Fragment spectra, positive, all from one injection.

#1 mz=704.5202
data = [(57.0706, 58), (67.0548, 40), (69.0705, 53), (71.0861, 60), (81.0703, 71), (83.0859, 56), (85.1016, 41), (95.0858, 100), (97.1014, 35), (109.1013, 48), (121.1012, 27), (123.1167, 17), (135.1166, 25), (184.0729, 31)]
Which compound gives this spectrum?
By mass alone: 135.1166 C10H15+, 123.1167 C9H15+, 121.1012 C9H13+, 109.1013 C8H13+, 97.1014 C7H13+, 95.0858 C7H11+, 85.1016 C6H13+, 83.0859 C6H11+, 81.0703 C6H9+, 71.0861 C5H11+, 69.0705 C5H9+, 67.0548 C5H7+, 57.0706 C4H9+. No formula scored well. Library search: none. tR 846 s.

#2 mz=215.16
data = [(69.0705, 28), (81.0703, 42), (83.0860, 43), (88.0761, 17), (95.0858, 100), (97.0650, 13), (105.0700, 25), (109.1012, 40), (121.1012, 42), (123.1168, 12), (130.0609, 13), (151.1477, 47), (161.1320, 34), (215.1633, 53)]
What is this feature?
By mass alone: 83.0860 C6H11+, 81.0703 C6H9+, 69.0705 C5H9+. No formula scored well. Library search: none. tR 846 s.

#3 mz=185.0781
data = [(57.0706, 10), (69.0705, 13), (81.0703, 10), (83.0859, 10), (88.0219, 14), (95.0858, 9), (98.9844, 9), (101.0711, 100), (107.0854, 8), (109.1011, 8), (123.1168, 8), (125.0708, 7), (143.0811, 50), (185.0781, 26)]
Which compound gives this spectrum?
By mass alone: 143.0811 C6H11N2O2+, 83.0859 C6H11+, 69.0705 C5H9+, 57.0706 C4H9+. No formula scored well. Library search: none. tR 848 s.

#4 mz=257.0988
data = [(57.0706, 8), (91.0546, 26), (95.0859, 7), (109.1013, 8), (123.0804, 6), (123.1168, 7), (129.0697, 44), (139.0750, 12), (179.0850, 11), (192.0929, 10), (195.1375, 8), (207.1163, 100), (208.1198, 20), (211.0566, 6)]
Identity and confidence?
By mass alone: 129.0697 C10H9+, 95.0859 C7H11+, 91.0546 C7H7+, 57.0706 C4H9+. No formula scored well. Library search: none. tR 849 s.

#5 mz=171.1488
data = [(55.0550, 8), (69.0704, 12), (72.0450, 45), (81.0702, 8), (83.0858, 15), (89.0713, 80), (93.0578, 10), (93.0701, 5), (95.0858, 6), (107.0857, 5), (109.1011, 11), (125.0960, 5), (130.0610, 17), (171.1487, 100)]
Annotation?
By mass alone: 109.1011 C8H13+, 95.0858 C7H11+, 89.0713 C3H9N2O+, 83.0858 C6H11+, 81.0702 C6H9+, 72.0450 C3H6NO+, 69.0704 C5H9+, 55.0550 C4H7+. No formula scored well. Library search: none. tR 850 s.

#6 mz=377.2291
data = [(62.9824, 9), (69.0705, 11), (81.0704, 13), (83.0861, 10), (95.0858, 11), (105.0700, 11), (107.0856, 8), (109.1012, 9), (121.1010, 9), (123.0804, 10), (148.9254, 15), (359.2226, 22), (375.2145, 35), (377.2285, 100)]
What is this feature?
By mass alone: 121.1010 C9H13+, 109.1012 C8H13+, 107.0856 C8H11+, 105.0700 C8H9+, 95.0858 C7H11+, 83.0861 C6H11+, 81.0704 C6H9+, 69.0705 C5H9+. No formula scored well. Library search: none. tR 851 s.

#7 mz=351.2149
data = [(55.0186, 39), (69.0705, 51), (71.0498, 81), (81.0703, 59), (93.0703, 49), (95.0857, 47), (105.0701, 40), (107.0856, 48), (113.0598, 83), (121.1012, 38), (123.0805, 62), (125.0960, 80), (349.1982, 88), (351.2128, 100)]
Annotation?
By mass alone: 121.1012 C9H13+, 113.0598 C6H9O2+, 107.0856 C8H11+, 105.0701 C8H9+, 95.0857 C7H11+, 93.0703 C7H9+, 81.0703 C6H9+, 71.0498 C4H7O+, 69.0705 C5H9+, 55.0186 C3H3O+. No formula scored well. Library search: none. tR 852 s.

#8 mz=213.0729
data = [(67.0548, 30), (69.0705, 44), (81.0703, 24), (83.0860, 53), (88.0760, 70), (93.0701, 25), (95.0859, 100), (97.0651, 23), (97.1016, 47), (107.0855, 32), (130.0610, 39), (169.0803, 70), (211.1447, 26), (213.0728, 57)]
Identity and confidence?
By mass alone: 97.0651 C6H9O+, 83.0860 C6H11+, 81.0703 C6H9+, 69.0705 C5H9+, 67.0548 C5H7+. No formula scored well. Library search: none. tR 854 s.

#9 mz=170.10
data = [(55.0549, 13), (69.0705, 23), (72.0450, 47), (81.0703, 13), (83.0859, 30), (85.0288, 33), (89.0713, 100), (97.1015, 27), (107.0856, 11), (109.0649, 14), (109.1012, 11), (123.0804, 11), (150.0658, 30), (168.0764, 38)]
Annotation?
By mass alone: 109.1012 C8H13+, 107.0856 C8H11+, 97.1015 C7H13+, 89.0713 C3H9N2O+, 83.0859 C6H11+, 81.0703 C6H9+, 69.0705 C5H9+, 55.0549 C4H7+. No formula scored well. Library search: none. tR 854 s.

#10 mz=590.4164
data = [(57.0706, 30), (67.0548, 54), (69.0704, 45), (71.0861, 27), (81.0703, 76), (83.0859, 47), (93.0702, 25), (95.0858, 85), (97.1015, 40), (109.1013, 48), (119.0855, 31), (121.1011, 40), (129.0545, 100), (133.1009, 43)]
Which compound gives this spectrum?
By mass alone: 133.1009 C10H13+, 121.1011 C9H13+, 119.0855 C9H11+, 109.1013 C8H13+, 97.1015 C7H13+, 95.0858 C7H11+, 93.0702 C7H9+, 83.0859 C6H11+, 81.0703 C6H9+, 71.0861 C5H11+, 69.0704 C5H9+, 67.0548 C5H7+, 57.0706 C4H9+. No formula scored well. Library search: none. tR 856 s.

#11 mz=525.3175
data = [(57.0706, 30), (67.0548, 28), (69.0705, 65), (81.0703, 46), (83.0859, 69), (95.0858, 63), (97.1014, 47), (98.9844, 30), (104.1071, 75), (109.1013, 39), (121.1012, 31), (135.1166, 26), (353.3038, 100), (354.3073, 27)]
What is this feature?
By mass alone: 135.1166 C10H15+, 121.1012 C9H13+, 109.1013 C8H13+, 104.1071 C5H14NO+, 97.1014 C7H13+, 95.0858 C7H11+, 83.0859 C6H11+, 81.0703 C6H9+, 69.0705 C5H9+, 67.0548 C5H7+, 57.0706 C4H9+. No formula scored well. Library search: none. tR 857 s.

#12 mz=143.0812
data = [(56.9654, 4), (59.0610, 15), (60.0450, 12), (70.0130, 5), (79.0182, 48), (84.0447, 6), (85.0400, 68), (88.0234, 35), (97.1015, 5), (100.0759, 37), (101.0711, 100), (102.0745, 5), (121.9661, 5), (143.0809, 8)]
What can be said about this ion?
By mass alone: 101.0711 C4H9N2O+, 100.0759 C5H10NO+, 85.0400 C3H5N2O+, 84.0447 C4H6NO+, 60.0450 C2H6NO+, 59.0610 C2H7N2+. No formula scored well. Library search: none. tR 858 s.

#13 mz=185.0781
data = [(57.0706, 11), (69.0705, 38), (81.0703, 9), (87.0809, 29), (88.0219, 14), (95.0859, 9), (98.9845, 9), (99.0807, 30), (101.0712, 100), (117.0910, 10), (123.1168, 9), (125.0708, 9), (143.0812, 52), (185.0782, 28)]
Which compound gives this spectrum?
By mass alone: 143.0812 C6H11N2O2+, 117.0910 C6H13O2+, 99.0807 C6H11O+, 87.0809 C5H11O+, 69.0705 C5H9+, 57.0706 C4H9+. No formula scored well. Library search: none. tR 859 s.

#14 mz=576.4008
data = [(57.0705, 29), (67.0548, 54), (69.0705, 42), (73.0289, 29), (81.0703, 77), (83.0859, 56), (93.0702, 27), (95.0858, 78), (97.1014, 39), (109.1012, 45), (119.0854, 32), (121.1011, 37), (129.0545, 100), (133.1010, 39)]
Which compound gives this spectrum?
By mass alone: 133.1010 C10H13+, 121.1011 C9H13+, 119.0854 C9H11+, 109.1012 C8H13+, 97.1014 C7H13+, 95.0858 C7H11+, 93.0702 C7H9+, 83.0859 C6H11+, 81.0703 C6H9+, 73.0289 C3H5O2+, 69.0705 C5H9+, 67.0548 C5H7+, 57.0705 C4H9+. No formula scored well. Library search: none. tR 861 s.

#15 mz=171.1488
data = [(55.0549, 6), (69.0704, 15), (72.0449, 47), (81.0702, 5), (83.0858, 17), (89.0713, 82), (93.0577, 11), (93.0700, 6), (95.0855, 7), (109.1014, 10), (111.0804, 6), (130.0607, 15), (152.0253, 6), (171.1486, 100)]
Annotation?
By mass alone: 109.1014 C8H13+, 95.0855 C7H11+, 89.0713 C3H9N2O+, 83.0858 C6H11+, 81.0702 C6H9+, 72.0449 C3H6NO+, 69.0704 C5H9+, 55.0549 C4H7+. No formula scored well. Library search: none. tR 862 s.

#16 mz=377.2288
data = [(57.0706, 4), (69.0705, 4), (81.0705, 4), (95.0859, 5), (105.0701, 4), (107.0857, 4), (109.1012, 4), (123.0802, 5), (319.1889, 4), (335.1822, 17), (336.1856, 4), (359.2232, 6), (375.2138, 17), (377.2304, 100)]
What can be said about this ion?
By mass alone: 109.1012 C8H13+, 107.0857 C8H11+, 105.0701 C8H9+, 95.0859 C7H11+, 81.0705 C6H9+, 69.0705 C5H9+, 57.0706 C4H9+. No formula scored well. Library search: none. tR 863 s.

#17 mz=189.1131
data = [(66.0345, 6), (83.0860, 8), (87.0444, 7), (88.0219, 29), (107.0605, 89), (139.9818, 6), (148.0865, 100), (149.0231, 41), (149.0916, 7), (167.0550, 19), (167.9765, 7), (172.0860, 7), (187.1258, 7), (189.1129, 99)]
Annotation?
By mass alone: 107.0605 C6H7N2+, 87.0444 C4H7O2+, 83.0860 C6H11+, 66.0345 C4H4N+. No formula scored well. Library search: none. tR 864 s.

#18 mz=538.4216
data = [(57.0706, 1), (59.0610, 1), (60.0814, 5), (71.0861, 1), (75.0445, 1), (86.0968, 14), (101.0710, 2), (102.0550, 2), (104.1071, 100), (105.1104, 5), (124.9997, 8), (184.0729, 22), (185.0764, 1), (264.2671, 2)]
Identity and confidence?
By mass alone: 104.1071 C5H14NO+, 86.0968 C5H12N+. No formula scored well. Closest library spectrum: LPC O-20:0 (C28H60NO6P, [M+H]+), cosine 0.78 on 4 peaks; too weak to name it. tR 865 s.

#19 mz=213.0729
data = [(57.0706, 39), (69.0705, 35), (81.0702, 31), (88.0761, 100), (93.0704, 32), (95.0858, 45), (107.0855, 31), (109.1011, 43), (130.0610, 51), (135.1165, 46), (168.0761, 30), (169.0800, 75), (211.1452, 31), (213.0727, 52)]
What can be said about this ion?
By mass alone: 81.0702 C6H9+, 69.0705 C5H9+, 57.0706 C4H9+. No formula scored well. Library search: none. tR 866 s.

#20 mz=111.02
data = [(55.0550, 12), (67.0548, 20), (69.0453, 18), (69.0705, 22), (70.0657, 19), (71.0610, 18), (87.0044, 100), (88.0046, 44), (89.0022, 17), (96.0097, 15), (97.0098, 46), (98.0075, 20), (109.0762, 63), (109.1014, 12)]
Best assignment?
No formula scored well. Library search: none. tR 867 s.

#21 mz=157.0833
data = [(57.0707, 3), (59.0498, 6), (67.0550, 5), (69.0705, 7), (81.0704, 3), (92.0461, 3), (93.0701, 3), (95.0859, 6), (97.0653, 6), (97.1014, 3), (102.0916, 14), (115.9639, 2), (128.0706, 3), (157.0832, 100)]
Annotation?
By mass alone: 59.0498 C3H7O+, 57.0707 C4H9+. No formula scored well. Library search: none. tR 868 s.

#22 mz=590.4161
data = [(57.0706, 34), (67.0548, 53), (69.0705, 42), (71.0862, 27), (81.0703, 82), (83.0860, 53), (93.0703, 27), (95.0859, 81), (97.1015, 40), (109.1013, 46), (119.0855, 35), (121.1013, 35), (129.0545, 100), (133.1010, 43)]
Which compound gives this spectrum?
By mass alone: 133.1010 C10H13+, 121.1013 C9H13+, 119.0855 C9H11+, 109.1013 C8H13+, 97.1015 C7H13+, 95.0859 C7H11+, 93.0703 C7H9+, 83.0860 C6H11+, 81.0703 C6H9+, 71.0862 C5H11+, 69.0705 C5H9+, 67.0548 C5H7+, 57.0706 C4H9+. No formula scored well. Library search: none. tR 868 s.

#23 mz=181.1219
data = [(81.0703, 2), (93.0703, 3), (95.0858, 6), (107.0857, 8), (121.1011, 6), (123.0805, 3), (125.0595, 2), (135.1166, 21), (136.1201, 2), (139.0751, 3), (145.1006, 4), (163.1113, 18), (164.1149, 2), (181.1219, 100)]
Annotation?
By mass alone: 135.1166 C10H15+, 123.0805 C8H11O+, 121.1011 C9H13+, 107.0857 C8H11+, 95.0858 C7H11+, 93.0703 C7H9+, 81.0703 C6H9+. No formula scored well. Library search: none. tR 868 s.

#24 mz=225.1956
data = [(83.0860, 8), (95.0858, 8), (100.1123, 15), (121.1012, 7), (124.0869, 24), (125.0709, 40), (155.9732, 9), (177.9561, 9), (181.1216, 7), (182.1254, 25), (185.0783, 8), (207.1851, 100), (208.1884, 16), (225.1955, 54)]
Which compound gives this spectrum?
By mass alone: 121.1012 C9H13+, 100.1123 C6H14N+, 95.0858 C7H11+, 83.0860 C6H11+. No formula scored well. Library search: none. tR 869 s.

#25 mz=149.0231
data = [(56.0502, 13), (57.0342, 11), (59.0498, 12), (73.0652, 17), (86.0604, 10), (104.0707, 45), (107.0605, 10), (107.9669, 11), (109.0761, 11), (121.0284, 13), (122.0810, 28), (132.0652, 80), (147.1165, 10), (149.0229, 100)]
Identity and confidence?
By mass alone: 86.0604 C4H8NO+, 57.0342 C3H5O+. No formula scored well. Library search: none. tR 870 s.

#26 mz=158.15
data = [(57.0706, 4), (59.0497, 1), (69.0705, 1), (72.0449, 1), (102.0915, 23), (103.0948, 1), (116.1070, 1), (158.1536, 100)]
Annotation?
No formula scored well. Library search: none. tR 871 s.

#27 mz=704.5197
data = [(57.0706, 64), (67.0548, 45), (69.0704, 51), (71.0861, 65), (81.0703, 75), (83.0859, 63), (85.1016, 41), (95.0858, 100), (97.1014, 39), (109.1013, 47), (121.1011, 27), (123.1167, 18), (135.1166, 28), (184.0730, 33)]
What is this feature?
By mass alone: 135.1166 C10H15+, 123.1167 C9H15+, 121.1011 C9H13+, 109.1013 C8H13+, 97.1014 C7H13+, 95.0858 C7H11+, 85.1016 C6H13+, 83.0859 C6H11+, 81.0703 C6H9+, 71.0861 C5H11+, 69.0704 C5H9+, 67.0548 C5H7+, 57.0706 C4H9+. No formula scored well. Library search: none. tR 872 s.

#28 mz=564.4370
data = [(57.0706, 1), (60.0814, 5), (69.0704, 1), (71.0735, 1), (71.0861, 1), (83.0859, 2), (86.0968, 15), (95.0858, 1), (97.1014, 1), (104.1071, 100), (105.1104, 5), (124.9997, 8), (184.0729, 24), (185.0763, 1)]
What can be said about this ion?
By mass alone: 104.1071 C5H14NO+, 86.0968 C5H12N+, 60.0814 C3H10N+. No formula scored well. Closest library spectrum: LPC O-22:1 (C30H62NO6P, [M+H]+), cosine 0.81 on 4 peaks; too weak to name it. tR 872 s.

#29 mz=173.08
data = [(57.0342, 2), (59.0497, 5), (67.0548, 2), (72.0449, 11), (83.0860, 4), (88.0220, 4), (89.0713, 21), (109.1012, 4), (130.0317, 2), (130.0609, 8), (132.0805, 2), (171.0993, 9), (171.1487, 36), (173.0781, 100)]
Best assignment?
By mass alone: 83.0860 C6H11+, 67.0548 C5H7+, 59.0497 C3H7O+, 57.0342 C3H5O+. No formula scored well. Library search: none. tR 874 s.

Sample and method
Source: Nostoc punctiforme
Acquired on: Q Exactive
Preparation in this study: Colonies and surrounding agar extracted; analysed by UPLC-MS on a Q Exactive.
Medium: BG110 agar (no nitrogen)
Extract: colony and surrounding agar
Genotype: wild type
Strain: ATCC 29133 (PCC 73102)
Title: Nostoc punctiforme ATCC 29133
